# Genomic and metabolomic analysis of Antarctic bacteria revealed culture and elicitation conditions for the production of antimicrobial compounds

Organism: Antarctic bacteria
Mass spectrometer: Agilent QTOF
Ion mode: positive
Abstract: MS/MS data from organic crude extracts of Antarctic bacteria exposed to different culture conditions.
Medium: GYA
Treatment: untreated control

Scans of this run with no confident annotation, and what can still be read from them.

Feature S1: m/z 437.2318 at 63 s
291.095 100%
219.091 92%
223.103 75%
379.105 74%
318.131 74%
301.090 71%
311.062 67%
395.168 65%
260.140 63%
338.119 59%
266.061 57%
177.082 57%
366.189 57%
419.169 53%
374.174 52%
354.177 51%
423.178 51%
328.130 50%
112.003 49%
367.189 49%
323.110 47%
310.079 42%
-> Composition C18H38NaO10+; not identified further. This ion alone may not settle the call.

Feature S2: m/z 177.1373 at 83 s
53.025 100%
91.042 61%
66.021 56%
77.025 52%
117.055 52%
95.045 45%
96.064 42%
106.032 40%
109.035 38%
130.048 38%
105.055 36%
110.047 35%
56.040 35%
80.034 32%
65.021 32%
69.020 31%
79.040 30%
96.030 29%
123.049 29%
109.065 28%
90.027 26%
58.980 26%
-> Candidate ion formulas, none certain: C11H17N2+ (30% of fragment height). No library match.

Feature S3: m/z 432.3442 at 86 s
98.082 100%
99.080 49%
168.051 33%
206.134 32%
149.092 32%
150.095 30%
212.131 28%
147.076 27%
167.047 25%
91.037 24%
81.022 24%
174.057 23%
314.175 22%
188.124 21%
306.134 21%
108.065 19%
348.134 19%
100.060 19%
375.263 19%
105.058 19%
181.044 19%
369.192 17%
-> Fragments with one fitting formula: 108.065 C3H10NO3+, 91.037 C3H7O3+. No formula scored well. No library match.

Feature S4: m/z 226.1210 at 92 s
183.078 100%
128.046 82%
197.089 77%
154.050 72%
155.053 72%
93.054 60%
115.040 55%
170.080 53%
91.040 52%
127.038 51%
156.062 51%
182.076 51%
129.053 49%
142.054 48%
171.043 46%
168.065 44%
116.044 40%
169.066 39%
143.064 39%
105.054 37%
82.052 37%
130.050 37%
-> Fragments with one fitting formula: 105.054 C4H9O3+, 93.054 C3H9O3+. No formula scored well. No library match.

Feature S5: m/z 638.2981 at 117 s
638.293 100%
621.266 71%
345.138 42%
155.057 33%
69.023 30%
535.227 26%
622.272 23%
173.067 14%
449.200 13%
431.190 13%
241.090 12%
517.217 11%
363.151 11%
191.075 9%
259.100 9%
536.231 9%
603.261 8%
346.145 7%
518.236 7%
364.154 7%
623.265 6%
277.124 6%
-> Composition C28H48NO15+; not identified further. A better scan would help confirm this. Estimated probability 0.95.
Peak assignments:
  m/z 638.293 C28H48NO15+ precursor
  m/z 622.272 C27H44NO15+ (CH4 lost)
  m/z 603.261 C28H43O14+ (H2O + NH3 lost)
  m/z 518.236 C27H36NO9+
  m/z 449.200 C20H33O11+
  m/z 431.190 C20H31O10+
  m/z 345.138 C12H25O11+
  m/z 277.124 C19H17O2+
  m/z 259.100 C8H19O9+
  m/z 241.090 C8H17O8+

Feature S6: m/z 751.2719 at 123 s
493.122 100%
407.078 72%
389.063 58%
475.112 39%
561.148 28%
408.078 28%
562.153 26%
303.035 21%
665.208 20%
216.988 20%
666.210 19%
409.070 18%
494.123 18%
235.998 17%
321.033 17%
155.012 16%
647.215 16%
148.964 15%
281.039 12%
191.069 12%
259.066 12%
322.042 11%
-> Candidate ion formulas, none certain: C36H48O15P+ (100% of fragment height). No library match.

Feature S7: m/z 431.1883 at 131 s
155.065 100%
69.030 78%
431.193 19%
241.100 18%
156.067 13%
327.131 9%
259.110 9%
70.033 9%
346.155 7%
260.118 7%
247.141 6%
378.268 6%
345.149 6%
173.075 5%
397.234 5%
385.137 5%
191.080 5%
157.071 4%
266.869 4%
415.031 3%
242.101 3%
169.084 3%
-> Best ion formula, uncertain: C20H31O10+. This ion alone may not settle the call. Much of the strong signal is not assigned to this ion.

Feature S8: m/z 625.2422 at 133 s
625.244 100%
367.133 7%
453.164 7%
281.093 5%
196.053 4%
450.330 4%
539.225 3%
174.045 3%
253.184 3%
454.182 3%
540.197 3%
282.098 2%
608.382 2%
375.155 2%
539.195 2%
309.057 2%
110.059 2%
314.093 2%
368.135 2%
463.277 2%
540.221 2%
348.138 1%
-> Composition C28H42NaO14+; not identified further. A better scan would help confirm this.

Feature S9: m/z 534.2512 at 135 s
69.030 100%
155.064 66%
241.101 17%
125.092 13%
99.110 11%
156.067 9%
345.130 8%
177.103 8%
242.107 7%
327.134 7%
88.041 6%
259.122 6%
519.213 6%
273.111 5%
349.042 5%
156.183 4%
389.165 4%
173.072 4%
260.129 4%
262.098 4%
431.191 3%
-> Composition C24H40NO12+; not identified further. A better scan would help confirm this. Much of the strong signal is not assigned to this ion.

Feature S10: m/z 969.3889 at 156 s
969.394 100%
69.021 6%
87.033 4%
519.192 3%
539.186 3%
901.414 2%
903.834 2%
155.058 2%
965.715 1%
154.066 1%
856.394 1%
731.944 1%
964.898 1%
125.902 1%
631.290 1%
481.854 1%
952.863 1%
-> Best ion formula, uncertain: C44H66NaO22+. A better scan would help confirm this.

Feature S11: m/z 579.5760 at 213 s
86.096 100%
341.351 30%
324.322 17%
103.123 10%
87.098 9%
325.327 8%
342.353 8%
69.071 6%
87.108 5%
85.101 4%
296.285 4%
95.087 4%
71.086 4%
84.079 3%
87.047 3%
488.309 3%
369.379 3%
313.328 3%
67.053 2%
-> Likely formula C37H74N2O2 ([M+H]+, ion C37H75N2O2+). Class: Fatty Acyls. Estimated probability 0.89.
Peak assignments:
  m/z 341.351 C21H45N2O+
  m/z 324.322 C21H42NO+
  m/z 103.123 C5H15N2+
  m/z 86.096 C5H12N+
  m/z 85.101 C6H13+
  m/z 69.071 C5H9+
Structure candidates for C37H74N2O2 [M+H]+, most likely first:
  19% CCCCCCCCCCCCCCCC(=O)NCCCCCNC(=O)CCCCCCCCCCCCCCC (in silico)
  81% not listed

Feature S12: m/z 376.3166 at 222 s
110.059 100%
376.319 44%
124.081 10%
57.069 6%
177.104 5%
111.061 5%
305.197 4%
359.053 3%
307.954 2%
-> Fragments with one fitting formula: 57.069 C4H9+. Candidate ion formulas, none certain: C24H42NO2+ (45% of fragment height). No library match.

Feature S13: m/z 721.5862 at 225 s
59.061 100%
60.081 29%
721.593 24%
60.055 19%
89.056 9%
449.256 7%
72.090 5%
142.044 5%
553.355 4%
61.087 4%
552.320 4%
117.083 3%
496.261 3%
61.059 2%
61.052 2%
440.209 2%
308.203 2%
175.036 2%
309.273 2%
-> Fragments with one fitting formula: 60.081 C3H10N+, 59.061 C2H7N2+. No formula scored well. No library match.
